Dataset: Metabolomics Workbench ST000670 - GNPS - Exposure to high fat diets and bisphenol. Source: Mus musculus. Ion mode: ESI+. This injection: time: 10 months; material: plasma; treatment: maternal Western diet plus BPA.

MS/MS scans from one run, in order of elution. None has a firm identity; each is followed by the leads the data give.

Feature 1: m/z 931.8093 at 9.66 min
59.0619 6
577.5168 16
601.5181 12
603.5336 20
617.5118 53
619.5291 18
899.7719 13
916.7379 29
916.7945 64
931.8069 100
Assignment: Tentative composition C57H107N2O7+. Another ion of the same compound would help confirm this.

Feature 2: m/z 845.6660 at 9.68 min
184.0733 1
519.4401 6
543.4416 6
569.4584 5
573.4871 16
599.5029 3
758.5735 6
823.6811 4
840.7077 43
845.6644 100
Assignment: Tentative composition C53H90NaO6+. Another ion of the same compound would help confirm this.

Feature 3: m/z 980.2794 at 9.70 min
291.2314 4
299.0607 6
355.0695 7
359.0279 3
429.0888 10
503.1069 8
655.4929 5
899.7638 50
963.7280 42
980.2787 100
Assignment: Reads as siloxane background ion. This scan alone may not settle the call.

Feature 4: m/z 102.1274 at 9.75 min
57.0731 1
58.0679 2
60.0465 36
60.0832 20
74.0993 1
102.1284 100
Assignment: Tentative composition C6H16N+.

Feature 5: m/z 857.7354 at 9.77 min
59.0625 8
545.4559 78
547.4729 18 C35H63O4+
571.4744 24 C37H63O4+
573.4890 14 C37H65O4+
597.4871 9
599.5048 40 C39H67O4+
825.6973 24
842.7232 100
857.7349 59 precursor
Assignment: Composition C53H97N2O6+; not identified further. Another ion of the same compound would help confirm this.

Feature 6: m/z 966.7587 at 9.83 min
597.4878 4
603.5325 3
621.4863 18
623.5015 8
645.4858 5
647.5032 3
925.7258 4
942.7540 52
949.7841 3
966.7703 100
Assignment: Composition C63H100NO6+; not identified further.

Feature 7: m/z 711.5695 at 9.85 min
161.1326 3 C12H17+
257.2261 2
343.2253 6
367.3371 10 C27H43+
369.3521 61
385.3460 4
671.5726 3
689.5811 4
706.6114 22
711.5681 100 precursor
Assignment: Probably CE 20:4;O, C47H76O3, as [M+Na]+.

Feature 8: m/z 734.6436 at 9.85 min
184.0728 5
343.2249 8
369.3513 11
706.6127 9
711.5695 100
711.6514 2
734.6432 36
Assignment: Tentative composition C49H84NO3+. Some main peaks are unassigned, so the spectrum may be mixed.

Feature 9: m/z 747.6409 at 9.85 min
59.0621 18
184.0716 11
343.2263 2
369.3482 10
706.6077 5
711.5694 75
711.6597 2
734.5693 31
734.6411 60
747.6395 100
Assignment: Composition C49H83N2O3+; not identified further. Another ion of the same compound would help confirm this. Some main peaks are unassigned, so the spectrum may be mixed.

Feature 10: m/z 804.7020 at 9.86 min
414.2665 7
505.4226 8 C32H57O4+
507.4405 12 C32H59O4+
533.4517 8
561.4899 7 C36H65O4+
575.5024 13 C37H67O4+
711.5720 8
747.6358 20
776.6837 44
804.7031 100 precursor
Assignment: Tentative composition C50H94NO6+.

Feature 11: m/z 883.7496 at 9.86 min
59.0623 7
337.2749 6 C21H37O3+
571.4717 100
573.4858 57
597.4858 46
599.5026 50
833.7037 3
851.7111 30
868.7342 72
883.7485 74 precursor
Assignment: Tentative composition C55H99N2O6+. Another ion of the same compound would help confirm this.

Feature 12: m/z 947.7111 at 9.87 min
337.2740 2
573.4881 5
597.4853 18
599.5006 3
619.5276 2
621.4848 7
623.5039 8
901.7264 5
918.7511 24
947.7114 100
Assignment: Tentative composition C61H96NaO6+. This scan alone may not settle the call.

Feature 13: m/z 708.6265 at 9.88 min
147.1149 4
149.1331 4 C11H17+
287.2743 4 C21H35+
368.3285 6
369.3504 81 C27H45+
370.3572 20
371.3571 12
387.3627 5 C27H47O+
673.5890 18 C47H77O2+
708.6253 100 precursor
Assignment: [M+NH4]+ of C47H78O3; a weak lead is CCCc1oc(CCCCCCCCCCC(=O)OC2CCC3(C)C(=CCC4C3CCC3(C)C(C(C)CCCC(C)C)CCC43)C2)c(C)c1C or something close to it.

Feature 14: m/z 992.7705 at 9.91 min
203.1792 3
337.2747 7 C21H37O3+
621.4850 4 C41H65O4+
623.5024 41 C41H67O4+
647.5026 57 C43H67O4+
649.5197 4 C43H69O4+
671.5014 21 C45H67O4+
951.7401 12 C63H99O6+
968.7709 100
992.7708 67 precursor
Assignment: Composition C65H102NO6+; not identified further. Likely class: Glycerolipids.

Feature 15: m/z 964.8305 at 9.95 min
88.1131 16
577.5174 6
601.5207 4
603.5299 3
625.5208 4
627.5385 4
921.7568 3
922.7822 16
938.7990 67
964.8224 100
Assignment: Mass differences fit C3H6 to 922.7822. Small ions: 88.1131 C5H14N+. No formula scored well. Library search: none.

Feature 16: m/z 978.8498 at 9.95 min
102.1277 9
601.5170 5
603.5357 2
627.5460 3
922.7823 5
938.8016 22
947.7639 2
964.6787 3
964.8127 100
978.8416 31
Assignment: Tentative composition C63H112NO6+. Some main peaks are unassigned, so the spectrum may be mixed.

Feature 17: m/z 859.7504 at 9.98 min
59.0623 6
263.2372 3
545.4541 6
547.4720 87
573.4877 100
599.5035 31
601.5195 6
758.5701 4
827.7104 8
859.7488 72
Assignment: Tentative composition C53H99N2O6+. Another ion of the same compound would help confirm this.

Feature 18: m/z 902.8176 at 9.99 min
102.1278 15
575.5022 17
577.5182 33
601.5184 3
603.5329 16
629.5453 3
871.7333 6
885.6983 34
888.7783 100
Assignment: Tentative composition C57H108NO6+.

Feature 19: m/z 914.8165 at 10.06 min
88.1129 16
551.5087 2
577.5192 4 C37H69O4+
599.5021 35 C39H67O4+
601.5192 2 C39H69O4+
603.5348 25 C39H71O4+
879.7501 6
897.7501 5
911.7789 49
914.8055 100
Assignment: Tentative composition C58H108NO6+.

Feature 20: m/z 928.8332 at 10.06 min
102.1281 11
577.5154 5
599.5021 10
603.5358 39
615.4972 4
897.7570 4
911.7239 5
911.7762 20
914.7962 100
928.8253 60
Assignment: Composition C59H110NO6+; not identified further. This scan alone may not settle the call.

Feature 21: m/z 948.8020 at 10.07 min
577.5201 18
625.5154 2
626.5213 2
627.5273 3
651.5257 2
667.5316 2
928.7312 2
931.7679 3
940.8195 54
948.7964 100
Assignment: Tentative composition C61H106NO6+. This scan alone may not settle the call.

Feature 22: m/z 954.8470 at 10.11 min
102.1281 21
535.4723 6 C34H63O4+
547.4724 3 C35H63O4+
559.4711 3 C36H63O4+
561.4865 7 C36H65O4+
573.4890 5 C37H65O4+
575.5045 4 C37H67O4+
832.7383 23 C52H98NO6+
937.7423 4
954.8443 100 precursor
Assignment: Tentative composition C61H112NO6+.

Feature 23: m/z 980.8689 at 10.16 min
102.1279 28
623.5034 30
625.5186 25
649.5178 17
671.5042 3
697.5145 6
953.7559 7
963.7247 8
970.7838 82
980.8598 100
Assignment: Tentative composition C63H114NO6+. This scan alone may not settle the call.

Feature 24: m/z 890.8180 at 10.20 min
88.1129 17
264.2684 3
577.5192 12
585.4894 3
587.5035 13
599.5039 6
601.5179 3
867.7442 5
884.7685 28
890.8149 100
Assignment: Tentative composition C56H108NO6+. This scan alone may not settle the call.

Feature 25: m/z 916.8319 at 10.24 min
88.1131 16
264.2686 4 C18H34N+
549.4883 6 C35H65O4+
575.5038 27 C37H67O4+
599.5035 7
612.6072 4 C42H78NO+
623.5029 9
625.5182 3
879.7443 2
916.8353 100 precursor
Assignment: Tentative composition C58H110NO6+.

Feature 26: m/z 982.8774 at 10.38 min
60.0822 1
102.1283 35
577.5190 2 C37H69O4+
965.7379 1
968.8627 31 C62H114NO6+
982.8801 100 precursor
Assignment: Composition C63H116NO6+; not identified further. This scan alone may not settle the call.

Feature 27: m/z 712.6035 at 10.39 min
147.1174 4 C11H15+
161.1326 6 C12H17+
243.2090 5 C18H27+
285.2575 4
367.3360 71 C27H43+
369.3519 100 C27H45+
671.5579 4
688.5181 5
688.6046 14
712.6016 19 precursor
Assignment: A weak lead: CE 22:7, C49H74O2, [M+NH4]+.

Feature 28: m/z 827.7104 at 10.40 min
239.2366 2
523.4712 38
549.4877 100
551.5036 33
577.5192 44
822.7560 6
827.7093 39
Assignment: Tentative composition C51H96NaO6+.

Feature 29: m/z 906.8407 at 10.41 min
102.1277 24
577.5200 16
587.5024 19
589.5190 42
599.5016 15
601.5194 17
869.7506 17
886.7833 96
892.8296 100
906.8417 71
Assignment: Tentative composition C57H110NO6+. The selected precursor is its M+2 isotope peak.

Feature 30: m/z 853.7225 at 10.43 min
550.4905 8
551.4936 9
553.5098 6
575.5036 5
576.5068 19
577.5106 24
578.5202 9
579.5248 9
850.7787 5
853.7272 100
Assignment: Composition C53H98NaO6+; not identified further. Another ion of the same compound would help confirm this.

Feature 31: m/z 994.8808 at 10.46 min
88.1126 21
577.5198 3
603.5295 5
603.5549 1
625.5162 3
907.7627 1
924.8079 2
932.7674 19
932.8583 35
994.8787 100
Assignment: Tentative composition C64H116NO6+.

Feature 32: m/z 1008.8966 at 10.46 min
102.1282 19
603.5319 2
932.7698 7
932.8309 3
932.8689 8 C59H114NO6+
994.7207 3
994.8755 100 C64H116NO6+
1008.8965 62 precursor
Assignment: Tentative composition C65H118NO6+. This scan alone may not settle the call.

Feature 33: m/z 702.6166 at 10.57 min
161.1331 3
257.2263 3
283.2414 3
297.2576 3
311.2738 3
369.3515 16 C27H45+
381.3529 100 C28H45+
685.5977 3
697.5824 37
702.6197 25 precursor
Assignment: Likely SE 28:2/20:4, CCC=CCC=CCC=CCC=CCCCCCCC(=O)OC1CCC2(C)C(=CCC3C2CCC2(C)C(C(C)C=CC(C)C(C)C)CCC32)C1 or a close isomer (C48H76O2, [M+NH4]+). Likely class: Steroids and steroid derivatives.
Possible structures for C48H76O2 [M+NH4]+ (probability): SE 28:2/20:4, CCC=CCC=CCC=CCC=CCCCCCCC(=O)OC1CCC2(C)C(=CCC3C2CCC2(C)C(C(C)C=CC(C)C(C)C)CCC32)C1: 0.71; CCC=CCC=CCC=CCC=CCCCCCC(=O)OC1CCC2(C)C(=CCC3C2CCC2(C)C(C(C)C=CC(CC)C(C)C)CCC32)C1: 0.03; not listed: 0.26

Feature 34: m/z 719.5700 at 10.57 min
257.2276 4 C19H29+
297.2590 4 C22H33+
351.2312 7
369.3506 5
372.3732 3
381.3523 85
383.3685 3
697.5801 16
702.6229 20
719.5732 100 precursor
Assignment: A weak lead: CE 22:6, C49H76O2, [M+Na]+. This scan alone may not settle the call.
